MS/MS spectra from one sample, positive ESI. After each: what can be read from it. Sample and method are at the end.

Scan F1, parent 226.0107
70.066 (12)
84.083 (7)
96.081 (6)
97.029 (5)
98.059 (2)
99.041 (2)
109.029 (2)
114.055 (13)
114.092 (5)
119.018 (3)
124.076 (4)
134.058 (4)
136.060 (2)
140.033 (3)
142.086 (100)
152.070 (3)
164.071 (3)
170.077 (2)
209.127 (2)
By mass alone: 114.055 C5H8NO2+. tR 0.4 min.

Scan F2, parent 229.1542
70.067 (19)
96.081 (6) = C6H10N+
114.055 (10) = C5H8NO2+
114.092 (5) = C6H12NO+
116.069 (4)
122.004 (2)
124.076 (5) = C7H10NO+
142.086 (100) = C7H12NO2+ (loss of C4H9NO)
143.090 (7)
153.000 (6)
164.016 (9)
167.069 (4)
170.083 (3)
182.027 (36)
183.030 (5)
229.154 (80) = C11H21N2O3+ (precursor)
[M]+ of C11H21N2O3; best candidate, uncertain: Tmap, CC(C(=O)N1CCCC1C(=O)[O-])[N+](C)(C)C. A better scan would help confirm this. Estimated probability 0.63. tR 0.4 min.
Possible structures for C11H20N2O3 [M]+ (probability): Tmap, CC(C(=O)N1CCCC1C(=O)[O-])[N+](C)(C)C 63%; something else 37%

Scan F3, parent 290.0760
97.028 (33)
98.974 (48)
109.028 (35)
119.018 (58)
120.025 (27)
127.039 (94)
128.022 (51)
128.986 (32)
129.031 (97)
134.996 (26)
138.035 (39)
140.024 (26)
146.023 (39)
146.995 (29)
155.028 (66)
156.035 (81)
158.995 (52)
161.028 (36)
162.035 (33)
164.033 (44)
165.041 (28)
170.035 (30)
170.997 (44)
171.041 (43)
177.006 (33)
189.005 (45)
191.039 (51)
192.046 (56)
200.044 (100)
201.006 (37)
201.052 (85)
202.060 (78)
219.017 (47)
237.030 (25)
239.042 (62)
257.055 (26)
Mass differences fit C6H10O5 to 128.022. By mass alone: 127.039 C6H7O3+, 109.028 C6H5O2+. tR 0.4 min.

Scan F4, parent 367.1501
85.028 (2)
118.065 (3)
130.065 (3)
132.080 (5) = C9H10N+
143.071 (2)
144.080 (9) = C10H10N+
145.075 (2)
146.060 (29) = C9H8NO+
147.063 (3)
156.081 (5) = C11H10N+
159.092 (4)
170.060 (3)
184.073 (3)
188.070 (100) = C11H10NO2+
189.073 (10)
201.104 (2)
202.084 (4)
203.053 (10)
205.096 (7) = C11H13N2O2+
230.081 (43) = C13H12NO3+
231.084 (6)
247.107 (3)
258.113 (2)
332.112 (3)
350.123 (10) = C17H20NO7+ (loss of NH3)
365.106 (5)
Tentatively 1-beta-D-Glucopyranosyl-L-tryptophan, NC(Cc1cn(C2OC(CO)C(O)C(O)C2O)c2ccccc12)C(=O)O or a related isomer (C17H22N2O7, [M+H]+). Estimated probability 0.62. tR 0.6 min.
Possible structures for C17H22N2O7 [M+H]+ (probability): Tryptophan 2-C-mannoside, NC(Cc1c(C2OC(CO)C(O)C(O)C2O)[nH]c2ccccc12)C(=O)O 29%; 1-beta-D-Glucopyranosyl-L-tryptophan, NC(Cc1cn(C2OC(CO)C(O)C(O)C2O)c2ccccc12)C(=O)O 9%; NC(Cc1c[nH]c2ccccc12)C(=O)OC1C(O)OC(CO)C(O)C1O 4%; something else 58%

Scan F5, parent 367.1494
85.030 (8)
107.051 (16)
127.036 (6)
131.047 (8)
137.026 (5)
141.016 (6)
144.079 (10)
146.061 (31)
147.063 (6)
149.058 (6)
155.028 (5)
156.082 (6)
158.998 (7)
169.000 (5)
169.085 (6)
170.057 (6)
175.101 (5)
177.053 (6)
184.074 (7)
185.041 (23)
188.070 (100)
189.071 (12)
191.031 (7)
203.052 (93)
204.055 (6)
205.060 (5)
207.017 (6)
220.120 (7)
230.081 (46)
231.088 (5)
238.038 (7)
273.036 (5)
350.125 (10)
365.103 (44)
Ion formula C17H23N2O7+; adduct and structure open. A better scan would help confirm this. tR 0.6 min.

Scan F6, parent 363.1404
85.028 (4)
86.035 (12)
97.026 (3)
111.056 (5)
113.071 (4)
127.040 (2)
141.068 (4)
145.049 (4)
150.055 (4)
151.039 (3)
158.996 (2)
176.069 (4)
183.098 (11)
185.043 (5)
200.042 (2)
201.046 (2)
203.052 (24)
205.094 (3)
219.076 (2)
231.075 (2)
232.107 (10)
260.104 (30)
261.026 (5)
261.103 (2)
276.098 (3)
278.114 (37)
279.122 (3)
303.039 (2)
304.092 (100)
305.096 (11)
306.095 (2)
Unknown. tR 0.7 min.

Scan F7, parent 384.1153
136.061 (10)
148.061 (2)
162.077 (19) = C7H8N5+
188.055 (10)
192.050 (10) = C6H10NO6+
193.055 (2)
201.053 (3)
202.058 (3)
203.052 (53)
204.054 (5)
205.068 (26)
206.069 (11)
220.120 (4)
234.062 (12) = C9H8N5O3+
252.072 (100) = C9H10N5O4+ (piece *n1cnc2c(NC(CC(=O)O)C(=O)O)ncnc21)
253.075 (8)
384.115 (4) = C14H18N5O8+ (precursor)
[M+H]+ of C14H17N5O8, probably S-N6-succinyladenosine, O=C(O)CC(Nc1ncnc2c1ncn2C1OC(CO)C(O)C1O)C(=O)O. Estimated probability 0.73. tR 0.7 min.
Possible structures for C14H17N5O8 [M+H]+ (probability): S-N6-succinyladenosine, O=C(O)CC(Nc1ncnc2c1ncn2C1OC(CO)C(O)C1O)C(=O)O 73%; something else 27%

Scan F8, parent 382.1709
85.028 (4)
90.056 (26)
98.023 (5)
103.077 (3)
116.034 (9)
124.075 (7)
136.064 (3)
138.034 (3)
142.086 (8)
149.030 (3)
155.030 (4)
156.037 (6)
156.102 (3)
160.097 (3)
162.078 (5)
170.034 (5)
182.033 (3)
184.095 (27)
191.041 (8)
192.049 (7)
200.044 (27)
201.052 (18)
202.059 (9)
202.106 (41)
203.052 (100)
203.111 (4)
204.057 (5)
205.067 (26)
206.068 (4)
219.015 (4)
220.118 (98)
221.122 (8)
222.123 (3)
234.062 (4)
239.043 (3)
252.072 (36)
Ion formula C15H28NO10+; adduct and structure open. tR 0.7 min.

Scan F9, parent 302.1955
81.071 (17) = C6H9+
84.080 (11) = C5H10N+
85.066 (2)
95.085 (4)
101.024 (3)
102.091 (100) = C5H12NO+
103.094 (7)
123.116 (44) = C9H15+
124.119 (5)
128.106 (11) = C7H14NO+
184.168 (3)
302.196 (27) = C15H28NO5+ (precursor)
[M+H]+ of C15H27NO5; best candidate, uncertain: CC1(C)CC(OC(=O)CCC(=O)O)CC(C)(C)N1CCO. Estimated probability 0.65. tR 0.8 min.
Possible structures for C15H27NO5 [M+H]+ (probability): CC1(C)CC(OC(=O)CCC(=O)O)CC(C)(C)N1CCO 65%; CC1(C)CC(O)CC(C)(C)N1CCOC(=O)CCC(=O)O 5%; CCON1C(C)(C)CC(OC(=O)CCC(=O)O)CC1(C)C 4%; CC(O)N1C(C)(C)CC(OC(=O)CCC(=O)O)CC1(C)C 3%; something else 23%

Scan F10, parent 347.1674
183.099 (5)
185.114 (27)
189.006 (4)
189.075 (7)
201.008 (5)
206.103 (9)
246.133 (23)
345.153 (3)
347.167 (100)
Ion formula C14H28NaO8+; adduct and structure open. A better scan would help confirm this. tR 0.9 min.

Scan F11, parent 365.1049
113.020 (3)
146.061 (8)
182.063 (3)
185.041 (5) = C6H10NaO5+
185.114 (48) = C8H18NaO3+
188.067 (5)
189.073 (3)
191.076 (7)
192.053 (3)
193.052 (3)
201.053 (7)
203.052 (100) = C6H12NaO6+
205.010 (4)
205.067 (24)
219.017 (3)
239.045 (3)
365.105 (19) = C12H22NaO11+ (precursor)
C12H22NaO11+; most likely C12H22O11 as [M+Na]+. No structure assigned. Class: Organooxygen compounds. Estimated probability 0.76. tR 0.9 min.

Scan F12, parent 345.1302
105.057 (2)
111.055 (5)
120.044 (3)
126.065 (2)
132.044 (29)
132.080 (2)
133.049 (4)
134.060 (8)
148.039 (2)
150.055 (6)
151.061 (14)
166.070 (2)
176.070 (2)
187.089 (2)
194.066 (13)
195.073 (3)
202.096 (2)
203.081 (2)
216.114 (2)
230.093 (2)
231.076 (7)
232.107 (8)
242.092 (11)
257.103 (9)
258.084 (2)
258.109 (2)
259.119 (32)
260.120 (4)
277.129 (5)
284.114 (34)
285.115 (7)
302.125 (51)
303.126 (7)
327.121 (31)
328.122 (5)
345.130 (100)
Mass differences fit H2O to 327.121, HNCO to 302.125. Ranked ion formulas (unconfirmed): C15H17N6O4+ (86% of fragment height). Top candidate: [M+H]+ of C15H16N6O4. Assuming C15H17N6O4+: assigned ions: 327.121 C15H15N6O3+, 302.125 C14H16N5O3+, 284.114 C14H14N5O2+, 277.129 C13H17N4O3+, 259.119 C13H15N4O2+, 257.103 C13H13N4O2+, 242.092 C13H12N3O2+, 232.107 C12H14N3O2+, 231.076 C12H11N2O3+, 203.081 C11H11N2O2+, 202.096 C11H12N3O+, 194.066 C7H8N5O2+, 151.061 C6H7N4O+, 150.055 C8H8NO2+, 134.060 C8H8NO+, 132.044 C8H6NO+, 120.044 C7H6NO+, 111.055 C5H7N2O+. tR 1.0 min.

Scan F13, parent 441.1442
85.029 (5) = C4H5O2+
92.050 (10) = C6H6N+
93.057 (5)
94.065 (5) = C6H8N+
97.029 (5) = C5H5O2+
108.044 (43) = C6H6NO+
109.048 (3)
118.065 (3)
121.052 (8)
122.061 (11)
124.087 (56) = C6H10N3+ (piece *Nc1nc(C)cc(C)n1)
125.090 (4)
127.039 (7) = C6H7O3+
134.060 (6) = C8H8NO+
135.067 (3)
136.075 (3)
145.050 (11)
156.011 (28) = C6H6NO2S+
186.033 (18)
204.043 (96)
205.046 (8)
206.041 (5) = C5H8N3O6+
213.113 (3)
236.091 (4) = C12H14NO4+
238.108 (5) = C12H16NO4+
254.102 (48) = C12H16NO5+ (piece *c1ccc(NC2OC(CO)C(O)C(O)C2O)cc1)
255.107 (8)
256.116 (3)
270.097 (8) = C12H16NO6+
279.090 (8) = C12H15N4O2S+ (piece *Nc1ccc(S(=O)(=O)Nc2nc(C)cc(C)n2)cc1)
286.092 (4) = C12H16NO7+
318.064 (23) = C12H16NO7S+ (piece *S(=O)(=O)c1ccc(NC2OC(CO)C(O)C(O)C2O)cc1)
319.067 (3)
321.102 (12) = C14H17N4O3S+
322.104 (2)
441.145 (100) = C18H25N4O7S+ (precursor)
[M+H]+ of C18H24N4O7S, probably Cc1cc(C)nc(NS(=O)(=O)c2ccc(NC3OC(CO)C(O)C(O)C3O)cc2)n1. Class: Benzene and substituted derivatives. Estimated probability 0.77. tR 1.1 min.
Possible structures for C18H24N4O7S [M+H]+ (probability): Cc1cc(C)nc(NS(=O)(=O)c2ccc(NC3OC(CO)C(O)C(O)C3O)cc2)n1 77%; something else 23%

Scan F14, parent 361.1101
85.028 (8) = C4H5O2+
127.039 (12) = C6H7O3+
145.047 (7) = C4H10NaO4+
163.040 (7)
185.077 (16)
257.104 (5)
315.104 (5) = C12H20NaO8+ (loss of CH2O2)
361.111 (100) = C13H22NaO10+ (precursor)
C13H22NaO10+; most likely C13H22O10 as [M+Na]+. No structure assigned. This ion alone may not settle the call. Estimated probability 0.85. tR 1.2 min.

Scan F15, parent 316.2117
81.071 (2)
84.081 (8) = C5H10N+
85.065 (8) = C5H9O+
99.044 (17) = C5H7O2+
102.091 (9) = C5H12NO+
115.039 (19) = C5H7O3+
123.118 (7) = C9H15+
126.053 (3)
128.104 (2)
144.065 (6) = C6H10NO3+
147.043 (2)
149.061 (3)
159.065 (55) = C7H11O4+
160.066 (3)
176.091 (19) = C7H14NO4+
177.097 (3)
184.167 (2)
203.052 (4)
216.122 (100) = C10H18NO4+
217.127 (11)
242.141 (2)
316.210 (23) = C16H30NO5+ (precursor)
[M+H]+ of C16H29NO5; best candidate, uncertain: COC(=O)CCC(=O)OCCN1C(C)(C)CC(O)CC1(C)C. Estimated probability 0.64. tR 1.6 min.
Possible structures for C16H29NO5 [M+H]+ (probability): COC(=O)CCC(=O)OCCN1C(C)(C)CC(O)CC1(C)C 64%; C=C(CC(=O)OC)OOCCN1C(C)(C)CC(O)CC1(C)C 6%; COC(=O)CCC(=O)OCCN1C(C)(C)CCC(O)C1(C)C 3%; something else 27%

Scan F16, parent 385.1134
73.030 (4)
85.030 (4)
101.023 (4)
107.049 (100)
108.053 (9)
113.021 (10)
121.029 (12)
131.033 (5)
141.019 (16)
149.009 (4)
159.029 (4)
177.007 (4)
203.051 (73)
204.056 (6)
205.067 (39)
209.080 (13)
Mass differences fit C6H8O6 to 209.080. By mass alone: 107.049 C7H7O+. tR 1.6 min.

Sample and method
Source given for the study: food metagenome
MS platform: maXis
Sample metadata: latitude and longitude as deposited: 33.07 N, 116.59 W; material: supernatant from fermenting juice; strain: apple variety Fuji; extract: methanol; time: day 2 of fermentation; method: C18 reverse phase, positive ESI, maXis Impact HD
Dataset: GFOP - Food - Plate1-26;28
Repository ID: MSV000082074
